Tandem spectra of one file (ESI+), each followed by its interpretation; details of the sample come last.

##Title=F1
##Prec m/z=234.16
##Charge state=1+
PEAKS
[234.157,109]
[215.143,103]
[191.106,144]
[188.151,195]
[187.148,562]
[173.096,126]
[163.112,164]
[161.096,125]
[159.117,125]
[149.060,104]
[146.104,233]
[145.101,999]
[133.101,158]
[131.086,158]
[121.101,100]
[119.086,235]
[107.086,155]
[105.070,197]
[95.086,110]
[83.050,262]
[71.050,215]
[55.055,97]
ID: Small ions: 163.112 C11H15O+, 145.101 C11H13+, 119.086 C9H11+, 105.070 C8H9+, 83.050 C5H7O+. RT = 123 s

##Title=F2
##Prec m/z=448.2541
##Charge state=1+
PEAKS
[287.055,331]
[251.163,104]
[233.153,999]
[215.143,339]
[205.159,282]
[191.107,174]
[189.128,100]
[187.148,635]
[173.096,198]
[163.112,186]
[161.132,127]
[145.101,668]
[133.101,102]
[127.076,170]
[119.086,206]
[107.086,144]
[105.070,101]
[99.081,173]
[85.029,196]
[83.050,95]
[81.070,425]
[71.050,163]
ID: Small ions: 173.096 C12H13O+, 145.101 C11H13+, 119.086 C9H11+, 85.029 C4H5O2+, 81.070 C6H9+. RT = 123 s

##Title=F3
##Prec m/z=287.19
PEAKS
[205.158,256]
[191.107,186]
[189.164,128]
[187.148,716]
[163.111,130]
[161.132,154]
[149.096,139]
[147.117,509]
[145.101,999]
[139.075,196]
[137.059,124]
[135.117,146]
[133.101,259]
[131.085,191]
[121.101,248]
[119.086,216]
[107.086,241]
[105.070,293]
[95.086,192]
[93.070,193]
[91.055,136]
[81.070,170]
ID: Small ions: 135.117 C10H15+, 107.086 C8H11+, 95.086 C7H11+, 93.070 C7H9+, 81.070 C6H9+. RT = 120 s

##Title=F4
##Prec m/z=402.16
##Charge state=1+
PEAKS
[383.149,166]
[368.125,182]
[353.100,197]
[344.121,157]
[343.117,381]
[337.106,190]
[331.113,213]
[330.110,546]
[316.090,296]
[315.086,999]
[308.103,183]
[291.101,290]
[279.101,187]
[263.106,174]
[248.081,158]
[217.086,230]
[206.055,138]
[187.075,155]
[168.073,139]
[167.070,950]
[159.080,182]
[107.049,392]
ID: Likely calcium adduct ion: CaC14H34O8S+. RT = 120 s

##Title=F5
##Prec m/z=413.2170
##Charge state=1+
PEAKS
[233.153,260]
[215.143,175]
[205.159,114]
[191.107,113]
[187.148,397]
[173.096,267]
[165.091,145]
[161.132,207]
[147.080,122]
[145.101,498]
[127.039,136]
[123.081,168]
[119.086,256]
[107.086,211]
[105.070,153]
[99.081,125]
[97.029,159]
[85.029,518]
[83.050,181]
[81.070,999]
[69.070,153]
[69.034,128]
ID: Small ions: 145.101 C11H13+, 119.086 C9H11+, 107.086 C8H11+, 85.029 C4H5O2+, 81.070 C6H9+. RT = 123 s

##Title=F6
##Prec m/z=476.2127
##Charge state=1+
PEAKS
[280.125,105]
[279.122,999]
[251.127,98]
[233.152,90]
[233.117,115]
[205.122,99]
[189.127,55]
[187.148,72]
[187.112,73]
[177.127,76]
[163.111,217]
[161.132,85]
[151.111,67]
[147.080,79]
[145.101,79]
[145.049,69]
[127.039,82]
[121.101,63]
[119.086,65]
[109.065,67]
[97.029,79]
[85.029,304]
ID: Small ions: 163.111 C11H15O+, 161.132 C12H17+, 127.039 C6H7O3+, 97.029 C5H5O2+, 85.029 C4H5O2+. RT = 123 s

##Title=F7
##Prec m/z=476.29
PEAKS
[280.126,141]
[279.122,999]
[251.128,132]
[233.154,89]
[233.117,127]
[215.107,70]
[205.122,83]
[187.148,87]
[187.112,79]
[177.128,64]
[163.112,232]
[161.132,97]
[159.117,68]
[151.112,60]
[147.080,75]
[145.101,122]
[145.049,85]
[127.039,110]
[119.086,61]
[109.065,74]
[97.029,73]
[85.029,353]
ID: Small ions: 163.112 C11H15O+, 161.132 C12H17+, 145.101 C11H13+, 127.039 C6H7O3+, 85.029 C4H5O2+. RT = 124 s

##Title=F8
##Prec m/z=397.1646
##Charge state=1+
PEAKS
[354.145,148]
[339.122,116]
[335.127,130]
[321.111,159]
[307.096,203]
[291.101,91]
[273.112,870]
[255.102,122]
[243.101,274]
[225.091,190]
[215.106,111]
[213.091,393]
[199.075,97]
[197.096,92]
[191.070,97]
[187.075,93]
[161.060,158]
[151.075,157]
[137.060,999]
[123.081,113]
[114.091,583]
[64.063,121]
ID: Small ions: 151.075 C9H11O2+, 123.081 C8H11O+, 114.091 C6H12NO+. RT = 133 s

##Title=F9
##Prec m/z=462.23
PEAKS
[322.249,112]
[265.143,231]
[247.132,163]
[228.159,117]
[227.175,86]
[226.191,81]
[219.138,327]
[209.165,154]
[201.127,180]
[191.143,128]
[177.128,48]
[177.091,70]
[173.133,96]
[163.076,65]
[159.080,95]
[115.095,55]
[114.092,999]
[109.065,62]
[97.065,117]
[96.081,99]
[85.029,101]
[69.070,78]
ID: Small ions: 173.133 C13H17+, 114.092 C6H12NO+, 97.065 C6H9O+, 96.081 C6H10N+, 85.029 C4H5O2+. RT = 125 s

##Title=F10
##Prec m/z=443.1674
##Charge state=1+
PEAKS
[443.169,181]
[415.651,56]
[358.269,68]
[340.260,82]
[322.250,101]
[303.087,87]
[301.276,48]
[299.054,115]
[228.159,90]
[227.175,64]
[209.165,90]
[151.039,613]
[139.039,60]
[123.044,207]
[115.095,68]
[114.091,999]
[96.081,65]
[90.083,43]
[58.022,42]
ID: Small ions: 139.039 C7H7O3+, 123.044 C7H7O2+, 114.091 C6H12NO+, 96.081 C6H10N+. RT = 129 s

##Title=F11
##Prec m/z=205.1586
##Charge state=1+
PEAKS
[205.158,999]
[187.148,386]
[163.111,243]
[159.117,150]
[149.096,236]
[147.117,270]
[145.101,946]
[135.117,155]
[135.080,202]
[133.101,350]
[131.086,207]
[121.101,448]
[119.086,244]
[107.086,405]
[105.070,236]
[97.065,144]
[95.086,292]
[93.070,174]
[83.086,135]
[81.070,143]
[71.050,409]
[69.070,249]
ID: Small ions: 147.117 C11H15+, 145.101 C11H13+, 133.101 C10H13+, 107.086 C8H11+, 95.086 C7H11+. RT = 124 s

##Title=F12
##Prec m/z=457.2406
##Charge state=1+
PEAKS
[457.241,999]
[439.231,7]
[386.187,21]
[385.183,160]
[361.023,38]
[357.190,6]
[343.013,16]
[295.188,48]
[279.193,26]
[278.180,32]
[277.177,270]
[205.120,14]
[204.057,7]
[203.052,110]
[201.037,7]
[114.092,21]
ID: Small ions: 114.092 C6H12NO+. RT = 131 s

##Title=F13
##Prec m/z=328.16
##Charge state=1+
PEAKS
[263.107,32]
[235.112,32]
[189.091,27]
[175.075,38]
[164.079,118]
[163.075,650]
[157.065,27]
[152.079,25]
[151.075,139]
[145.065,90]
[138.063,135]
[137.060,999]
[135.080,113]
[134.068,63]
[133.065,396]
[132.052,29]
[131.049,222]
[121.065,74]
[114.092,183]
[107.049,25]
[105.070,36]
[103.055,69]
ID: Small ions: 121.065 C8H9O+, 114.092 C6H12NO+, 103.055 C8H7+. RT = 130 s

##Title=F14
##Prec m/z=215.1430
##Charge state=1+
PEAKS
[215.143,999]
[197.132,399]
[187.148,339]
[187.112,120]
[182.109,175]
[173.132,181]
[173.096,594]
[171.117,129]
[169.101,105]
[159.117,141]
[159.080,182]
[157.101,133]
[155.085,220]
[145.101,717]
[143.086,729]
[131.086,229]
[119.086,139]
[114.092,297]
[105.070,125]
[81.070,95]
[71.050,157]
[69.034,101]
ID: Small ions: 173.132 C13H17+, 155.085 C12H11+, 145.101 C11H13+, 143.086 C11H11+, 131.086 C10H11+. RT = 124 s

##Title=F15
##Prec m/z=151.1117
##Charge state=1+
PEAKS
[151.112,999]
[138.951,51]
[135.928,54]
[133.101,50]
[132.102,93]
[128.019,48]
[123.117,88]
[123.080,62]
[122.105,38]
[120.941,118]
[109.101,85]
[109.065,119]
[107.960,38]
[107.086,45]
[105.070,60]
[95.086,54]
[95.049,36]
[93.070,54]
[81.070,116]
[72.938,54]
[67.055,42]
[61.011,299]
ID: Small ions: 123.117 C9H15+, 123.080 C8H11O+, 109.101 C8H13+, 109.065 C7H9O+, 81.070 C6H9+. RT = 119 s

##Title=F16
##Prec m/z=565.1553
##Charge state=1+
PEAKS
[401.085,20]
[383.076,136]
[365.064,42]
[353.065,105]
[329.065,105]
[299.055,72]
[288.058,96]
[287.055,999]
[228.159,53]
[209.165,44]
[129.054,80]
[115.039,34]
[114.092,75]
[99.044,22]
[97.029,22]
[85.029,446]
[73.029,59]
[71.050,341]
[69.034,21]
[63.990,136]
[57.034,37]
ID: Small ions: 129.054 C6H9O3+, 114.092 C6H12NO+, 85.029 C4H5O2+, 73.029 C3H5O2+. RT = 132 s

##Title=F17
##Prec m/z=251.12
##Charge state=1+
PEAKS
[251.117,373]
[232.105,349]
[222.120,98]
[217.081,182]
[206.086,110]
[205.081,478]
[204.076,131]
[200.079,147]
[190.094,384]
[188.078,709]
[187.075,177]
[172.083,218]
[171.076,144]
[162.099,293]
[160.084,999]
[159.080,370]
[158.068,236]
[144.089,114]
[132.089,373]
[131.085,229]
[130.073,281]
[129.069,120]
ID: Small ions: 131.085 C10H11+. RT = 127 s

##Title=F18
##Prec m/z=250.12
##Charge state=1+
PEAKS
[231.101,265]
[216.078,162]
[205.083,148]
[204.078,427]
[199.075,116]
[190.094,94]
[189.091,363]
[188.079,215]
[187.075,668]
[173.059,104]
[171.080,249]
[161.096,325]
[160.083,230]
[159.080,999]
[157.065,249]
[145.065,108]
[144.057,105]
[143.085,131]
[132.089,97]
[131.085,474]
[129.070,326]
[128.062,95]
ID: Small ions: 161.096 C11H13O+, 159.080 C11H11O+, 157.065 C11H9O+, 131.085 C10H11+, 129.070 C10H9+. RT = 129 s

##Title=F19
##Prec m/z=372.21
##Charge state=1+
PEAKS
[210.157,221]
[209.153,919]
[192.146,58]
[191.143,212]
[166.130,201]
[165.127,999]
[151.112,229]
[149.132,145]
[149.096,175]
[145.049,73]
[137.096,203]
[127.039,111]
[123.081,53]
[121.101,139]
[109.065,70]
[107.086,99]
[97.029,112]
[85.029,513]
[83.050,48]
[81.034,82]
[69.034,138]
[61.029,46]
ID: Small ions: 165.127 C11H17O+, 151.112 C10H15O+, 149.096 C10H13O+, 137.096 C9H13O+, 85.029 C4H5O2+. RT = 133 s

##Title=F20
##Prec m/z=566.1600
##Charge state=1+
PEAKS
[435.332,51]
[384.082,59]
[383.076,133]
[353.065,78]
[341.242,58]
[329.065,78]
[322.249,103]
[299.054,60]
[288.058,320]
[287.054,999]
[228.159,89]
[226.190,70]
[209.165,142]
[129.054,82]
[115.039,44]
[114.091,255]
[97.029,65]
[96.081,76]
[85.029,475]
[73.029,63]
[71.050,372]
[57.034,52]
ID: C26H29O14+; most likely C26H28O14 as [M+H]+. No structure assigned. What was isolated is the M+1 isotope of that ion. RT = 132 s

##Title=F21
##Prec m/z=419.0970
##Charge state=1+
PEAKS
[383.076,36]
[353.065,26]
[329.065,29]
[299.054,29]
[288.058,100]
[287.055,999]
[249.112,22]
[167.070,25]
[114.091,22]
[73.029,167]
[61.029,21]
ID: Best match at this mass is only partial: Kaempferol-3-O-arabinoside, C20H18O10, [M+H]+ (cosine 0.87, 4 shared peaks). RT = 132 s

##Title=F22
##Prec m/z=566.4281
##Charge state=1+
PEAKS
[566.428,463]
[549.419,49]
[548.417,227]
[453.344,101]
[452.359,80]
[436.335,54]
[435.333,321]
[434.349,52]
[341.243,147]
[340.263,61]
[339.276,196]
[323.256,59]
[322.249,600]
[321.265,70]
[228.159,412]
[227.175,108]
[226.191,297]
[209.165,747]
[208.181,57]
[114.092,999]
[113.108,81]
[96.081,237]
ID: Small ions: 114.092 C6H12NO+, 113.108 C6H13N2+, 96.081 C6H10N+. RT = 128 s

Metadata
Organism: Euphorbiaceae
Acquired on: Q-Exactive Plus
Preparation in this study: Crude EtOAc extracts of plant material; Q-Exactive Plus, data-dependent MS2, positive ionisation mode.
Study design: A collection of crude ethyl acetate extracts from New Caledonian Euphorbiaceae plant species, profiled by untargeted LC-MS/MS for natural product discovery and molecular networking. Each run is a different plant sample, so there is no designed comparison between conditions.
Extract: ethyl acetate
Material: plant crude extract
Setting: New Caledonia
Method: Q-Exactive Plus, ddMS2, positive mode
Study: New Caledonian Euphorbiaceae part1
Tags: euphorbiaceae, new-caledonia
